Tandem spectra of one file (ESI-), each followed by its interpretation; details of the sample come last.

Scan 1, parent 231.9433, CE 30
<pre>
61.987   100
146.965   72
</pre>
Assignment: Probably not a sample metabolite as such: salt cluster ion, N3O9Na2-. Estimated probability 0.97. tR 13.0 min.

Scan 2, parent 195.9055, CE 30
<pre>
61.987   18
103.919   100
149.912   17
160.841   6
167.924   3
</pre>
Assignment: Reads as inorganic or metal-containing ion. Estimated probability 0.80. tR 13.0 min.

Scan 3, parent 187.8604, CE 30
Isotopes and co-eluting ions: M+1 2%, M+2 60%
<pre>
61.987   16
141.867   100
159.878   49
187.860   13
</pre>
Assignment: Reads as inorganic or metal-containing ion. Estimated probability 0.80. tR 13.0 min.

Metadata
Sample origin: Arabidopsis thaliana
Acquired on: Thermo Q Exactive HF hybrid Orbitrap
Material: plant tissue
Method: HILIC amide, negative mode
Study: Arabidopsis Nit1 knockout metabolomics
